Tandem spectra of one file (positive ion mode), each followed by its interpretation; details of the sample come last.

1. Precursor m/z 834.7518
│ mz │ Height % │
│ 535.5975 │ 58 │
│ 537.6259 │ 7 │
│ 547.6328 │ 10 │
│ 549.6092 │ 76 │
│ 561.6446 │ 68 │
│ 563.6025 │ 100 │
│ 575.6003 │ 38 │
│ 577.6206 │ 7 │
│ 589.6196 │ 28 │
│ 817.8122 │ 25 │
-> The ion is C52H100NO6+. A better scan would help confirm this. Observed at 69.9 min.

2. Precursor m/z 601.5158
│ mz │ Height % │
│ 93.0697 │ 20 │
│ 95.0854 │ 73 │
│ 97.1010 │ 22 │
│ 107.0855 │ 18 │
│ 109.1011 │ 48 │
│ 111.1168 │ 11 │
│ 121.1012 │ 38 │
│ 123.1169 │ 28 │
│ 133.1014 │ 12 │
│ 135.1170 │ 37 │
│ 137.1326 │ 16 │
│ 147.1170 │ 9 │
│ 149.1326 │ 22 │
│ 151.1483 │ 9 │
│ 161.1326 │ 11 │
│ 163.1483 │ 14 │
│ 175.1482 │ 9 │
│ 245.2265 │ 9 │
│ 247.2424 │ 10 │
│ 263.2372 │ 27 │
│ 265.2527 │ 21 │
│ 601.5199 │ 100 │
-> Likely formula C39H70O5 ([M+H-H2O]+, ion C39H69O4+). Observed at 69.7 min.
Peak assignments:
  601.5199 C39H69O4+ precursor
  265.2527 C18H33O+
  263.2372 C18H31O+
  247.2424 C18H31+
  245.2265 C18H29+
  175.1482 C13H19+
  163.1483 C12H19+
  161.1326 C12H17+
  151.1483 C11H19+
  149.1326 C11H17+
  147.1170 C11H15+
  137.1326 C10H17+
  135.1170 C10H15+
  133.1014 C10H13+
  123.1169 C9H15+
  121.1012 C9H13+
  111.1168 C8H15+
  109.1011 C8H13+
  107.0855 C8H11+
  97.1010 C7H13+
  95.0854 C7H11+
  93.0697 C7H9+

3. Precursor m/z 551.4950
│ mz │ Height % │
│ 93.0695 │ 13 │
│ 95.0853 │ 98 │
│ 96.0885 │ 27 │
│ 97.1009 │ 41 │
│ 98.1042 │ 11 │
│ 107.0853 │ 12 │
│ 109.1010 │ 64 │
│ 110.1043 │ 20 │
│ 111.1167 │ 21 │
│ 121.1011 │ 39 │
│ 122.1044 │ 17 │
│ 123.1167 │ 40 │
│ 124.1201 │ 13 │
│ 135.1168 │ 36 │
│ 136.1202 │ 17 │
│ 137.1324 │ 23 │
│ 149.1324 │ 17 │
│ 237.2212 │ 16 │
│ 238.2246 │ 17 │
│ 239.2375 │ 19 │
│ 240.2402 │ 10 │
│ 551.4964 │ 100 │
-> Low-mass fragments fit 149.1324 C11H17+, 137.1324 C10H17+, 135.1168 C10H15+, 123.1167 C9H15+, 121.1011 C9H13+, 111.1167 C8H15+, 109.1010 C8H13+, 107.0853 C8H11+, 97.1009 C7H13+, 95.0853 C7H11+, 93.0695 C7H9+. No formula scored well. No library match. Observed at 69.5 min.

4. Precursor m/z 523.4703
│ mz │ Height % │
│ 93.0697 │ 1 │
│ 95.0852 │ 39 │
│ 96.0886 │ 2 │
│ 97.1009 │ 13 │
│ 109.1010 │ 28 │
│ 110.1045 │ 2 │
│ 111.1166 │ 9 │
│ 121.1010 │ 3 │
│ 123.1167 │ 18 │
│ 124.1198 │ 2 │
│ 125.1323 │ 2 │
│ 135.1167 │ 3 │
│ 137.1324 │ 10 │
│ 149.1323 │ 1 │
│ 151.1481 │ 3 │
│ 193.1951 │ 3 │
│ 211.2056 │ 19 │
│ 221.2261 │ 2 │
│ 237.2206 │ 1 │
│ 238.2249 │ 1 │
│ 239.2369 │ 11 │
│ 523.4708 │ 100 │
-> Ion formula probably C33H63O4+. Observed at 69.5 min.
Peak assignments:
  523.4708 C33H63O4+ precursor
  239.2369 C16H31O+
  221.2261 C16H29+
  211.2056 C14H27O+
  193.1951 C14H25+
  151.1481 C11H19+
  137.1324 C10H17+
  135.1167 C10H15+
  125.1323 C9H17+
  123.1167 C9H15+
  121.1010 C9H13+
  111.1166 C8H15+
  109.1010 C8H13+
  97.1009 C7H13+
  95.0852 C7H11+

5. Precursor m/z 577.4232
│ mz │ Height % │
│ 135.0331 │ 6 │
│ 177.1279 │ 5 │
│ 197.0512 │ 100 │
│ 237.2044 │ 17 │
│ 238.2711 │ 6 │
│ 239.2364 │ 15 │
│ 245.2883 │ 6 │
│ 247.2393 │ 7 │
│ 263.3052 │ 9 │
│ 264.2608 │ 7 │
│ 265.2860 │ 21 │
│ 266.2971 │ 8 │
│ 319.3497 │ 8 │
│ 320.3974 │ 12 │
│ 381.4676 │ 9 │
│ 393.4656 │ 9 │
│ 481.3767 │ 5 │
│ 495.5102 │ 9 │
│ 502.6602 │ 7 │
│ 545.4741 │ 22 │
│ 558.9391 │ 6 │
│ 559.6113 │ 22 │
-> The ion is C38H57O4+. A better scan would help confirm this. Much of the strong signal is not assigned to this ion. Observed at 69.3 min.

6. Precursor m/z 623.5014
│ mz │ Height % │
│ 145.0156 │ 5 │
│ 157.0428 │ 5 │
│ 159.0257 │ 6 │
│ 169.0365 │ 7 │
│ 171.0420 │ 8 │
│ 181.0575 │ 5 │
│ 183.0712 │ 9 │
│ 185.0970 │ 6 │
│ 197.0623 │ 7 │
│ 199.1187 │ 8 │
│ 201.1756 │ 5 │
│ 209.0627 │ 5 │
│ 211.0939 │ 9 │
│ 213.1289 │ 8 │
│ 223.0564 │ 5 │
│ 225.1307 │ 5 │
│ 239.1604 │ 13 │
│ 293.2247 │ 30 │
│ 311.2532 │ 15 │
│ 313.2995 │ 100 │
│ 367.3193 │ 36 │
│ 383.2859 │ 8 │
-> The ion is C41H67O4+. A better scan would help confirm this. Much of the strong signal is not assigned to this ion. Observed at 70.1 min.

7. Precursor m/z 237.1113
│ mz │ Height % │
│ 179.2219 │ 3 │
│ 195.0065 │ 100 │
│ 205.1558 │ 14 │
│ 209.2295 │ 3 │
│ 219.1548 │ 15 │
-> The ion is C13H17O4+. A better scan would help confirm this. Much of the strong signal is not assigned to this ion. Observed at 69.4 min.

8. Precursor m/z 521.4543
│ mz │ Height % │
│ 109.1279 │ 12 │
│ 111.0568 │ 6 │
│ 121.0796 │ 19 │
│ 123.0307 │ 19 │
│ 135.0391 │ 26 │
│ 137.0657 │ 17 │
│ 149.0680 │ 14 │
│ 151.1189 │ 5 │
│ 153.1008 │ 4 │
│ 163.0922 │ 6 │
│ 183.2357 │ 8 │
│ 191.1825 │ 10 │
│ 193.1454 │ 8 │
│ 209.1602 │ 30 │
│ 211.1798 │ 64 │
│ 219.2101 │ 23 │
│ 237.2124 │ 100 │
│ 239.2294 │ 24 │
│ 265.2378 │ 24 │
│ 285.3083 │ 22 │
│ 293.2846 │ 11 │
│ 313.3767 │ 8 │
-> The ion is C33H61O4+. A better scan would help confirm this. Much of the strong signal is not assigned to this ion. Observed at 69.6 min.

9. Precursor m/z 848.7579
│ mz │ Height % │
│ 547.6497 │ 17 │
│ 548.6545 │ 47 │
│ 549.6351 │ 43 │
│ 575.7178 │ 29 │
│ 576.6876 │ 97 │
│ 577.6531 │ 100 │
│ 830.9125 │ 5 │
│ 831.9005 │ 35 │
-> Ion formula probably C53H100NO6+. The selected precursor is its M+2 isotope peak. Observed at 69.6 min.

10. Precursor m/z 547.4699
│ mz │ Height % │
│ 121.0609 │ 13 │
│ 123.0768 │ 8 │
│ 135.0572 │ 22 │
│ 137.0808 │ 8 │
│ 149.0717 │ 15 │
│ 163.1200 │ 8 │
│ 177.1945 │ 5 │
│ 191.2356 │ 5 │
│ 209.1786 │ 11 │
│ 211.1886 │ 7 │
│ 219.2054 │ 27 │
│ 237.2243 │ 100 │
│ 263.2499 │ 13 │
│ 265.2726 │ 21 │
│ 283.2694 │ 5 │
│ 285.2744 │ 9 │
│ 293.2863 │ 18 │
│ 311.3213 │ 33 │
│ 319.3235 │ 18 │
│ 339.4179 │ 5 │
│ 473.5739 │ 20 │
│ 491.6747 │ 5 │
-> Ion formula probably C35H63O4+. Much of the strong signal is not assigned to this ion. Observed at 69.6 min.

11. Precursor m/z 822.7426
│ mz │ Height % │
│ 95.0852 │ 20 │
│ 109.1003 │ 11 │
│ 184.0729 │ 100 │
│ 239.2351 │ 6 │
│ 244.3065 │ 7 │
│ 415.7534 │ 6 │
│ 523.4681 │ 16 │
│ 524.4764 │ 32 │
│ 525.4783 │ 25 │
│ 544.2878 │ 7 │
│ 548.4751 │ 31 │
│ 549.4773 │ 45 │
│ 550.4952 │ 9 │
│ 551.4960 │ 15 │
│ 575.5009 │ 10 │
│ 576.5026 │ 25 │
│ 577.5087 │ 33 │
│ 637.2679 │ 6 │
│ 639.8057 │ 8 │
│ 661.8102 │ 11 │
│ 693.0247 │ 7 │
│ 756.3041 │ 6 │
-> Low-mass fragments fit 109.1003 C8H13+, 95.0852 C7H11+. No formula scored well. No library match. Observed at 69.8 min.

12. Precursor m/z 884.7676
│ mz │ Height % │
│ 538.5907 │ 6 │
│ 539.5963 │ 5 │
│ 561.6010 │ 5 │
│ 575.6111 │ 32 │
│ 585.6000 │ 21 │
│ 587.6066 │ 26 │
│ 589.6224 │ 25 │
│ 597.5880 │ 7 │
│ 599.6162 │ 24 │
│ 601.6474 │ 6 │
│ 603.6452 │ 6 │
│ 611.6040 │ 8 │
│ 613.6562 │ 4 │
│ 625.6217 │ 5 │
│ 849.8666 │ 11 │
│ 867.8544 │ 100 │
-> Ion formula probably C56H102NO6+. Observed at 69.7 min.

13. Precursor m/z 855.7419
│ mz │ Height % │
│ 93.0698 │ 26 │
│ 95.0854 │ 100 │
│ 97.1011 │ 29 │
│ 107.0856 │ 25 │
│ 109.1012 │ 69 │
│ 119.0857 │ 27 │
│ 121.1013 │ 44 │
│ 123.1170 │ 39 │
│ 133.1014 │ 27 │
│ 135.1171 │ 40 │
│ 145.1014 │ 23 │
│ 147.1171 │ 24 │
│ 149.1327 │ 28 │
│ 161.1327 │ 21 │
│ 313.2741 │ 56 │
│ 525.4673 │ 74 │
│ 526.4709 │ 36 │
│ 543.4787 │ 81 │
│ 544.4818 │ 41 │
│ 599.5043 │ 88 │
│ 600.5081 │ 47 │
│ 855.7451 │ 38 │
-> Likely formula C55H98O6 ([M+H]+, ion C55H99O6+). Observed at 69.9 min.
Peak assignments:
  855.7451 C55H99O6+ precursor
  600.5081 C39H68O4+•
  599.5043 C39H67O4+
  544.4818 C36H64O3+•
  543.4787 C36H63O3+
  525.4673 C36H61O2+
  313.2741 C19H37O3+
  161.1327 C12H17+
  149.1327 C11H17+
  147.1171 C11H15+
  145.1014 C11H13+
  135.1171 C10H15+
  133.1014 C10H13+
  123.1170 C9H15+
  121.1013 C9H13+
  119.0857 C9H11+
  109.1012 C8H13+
  107.0856 C8H11+
  97.1011 C7H13+
  95.0854 C7H11+
  93.0698 C7H9+

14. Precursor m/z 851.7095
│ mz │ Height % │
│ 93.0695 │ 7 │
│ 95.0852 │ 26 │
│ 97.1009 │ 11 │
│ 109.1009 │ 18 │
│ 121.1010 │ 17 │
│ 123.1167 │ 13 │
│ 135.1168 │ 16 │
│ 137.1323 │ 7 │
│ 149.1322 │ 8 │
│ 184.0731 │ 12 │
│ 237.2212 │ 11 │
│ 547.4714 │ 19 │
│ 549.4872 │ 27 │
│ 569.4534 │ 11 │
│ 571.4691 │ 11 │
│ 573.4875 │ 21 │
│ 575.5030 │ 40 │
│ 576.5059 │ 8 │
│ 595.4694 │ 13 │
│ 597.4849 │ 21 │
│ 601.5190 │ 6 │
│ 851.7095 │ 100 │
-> Likely formula C53H96O6 ([M+Na]+, ion C53H96NaO6+). Observed at 69.7 min.
Peak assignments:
  851.7095 C53H96NaO6+ precursor
  595.4694 C37H64NaO4+
  237.2212 C16H29O+
  184.0731 C9H12O4+•
  149.1322 C11H17+
  137.1323 C10H17+
  135.1168 C10H15+
  123.1167 C9H15+
  121.1010 C9H13+
  109.1009 C8H13+
  97.1009 C7H13+
  95.0852 C7H11+
  93.0695 C7H9+

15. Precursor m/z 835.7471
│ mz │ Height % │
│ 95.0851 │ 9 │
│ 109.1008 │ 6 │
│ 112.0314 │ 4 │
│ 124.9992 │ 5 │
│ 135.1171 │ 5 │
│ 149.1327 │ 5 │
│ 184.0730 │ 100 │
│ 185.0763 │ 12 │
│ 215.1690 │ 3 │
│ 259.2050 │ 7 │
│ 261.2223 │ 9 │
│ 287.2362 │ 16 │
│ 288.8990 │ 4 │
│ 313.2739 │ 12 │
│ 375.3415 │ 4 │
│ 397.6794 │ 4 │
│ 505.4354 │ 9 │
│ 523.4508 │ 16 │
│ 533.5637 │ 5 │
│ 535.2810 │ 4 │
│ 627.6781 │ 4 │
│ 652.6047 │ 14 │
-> Low-mass fragments fit 149.1327 C11H17+, 109.1008 C8H13+, 95.0851 C7H11+. No formula scored well. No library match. Observed at 69.5 min.

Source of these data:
Source: Papio anubis
Instrument: LTQ Orbitrap Velos (Thermo Scientific)
Sample: material: fetal cardiac tissue
Study: MetaboLights MTBLS426 - GNPS Sexual dimorphism in the fetal cardiac response to maternal nutrient restriction.
Repository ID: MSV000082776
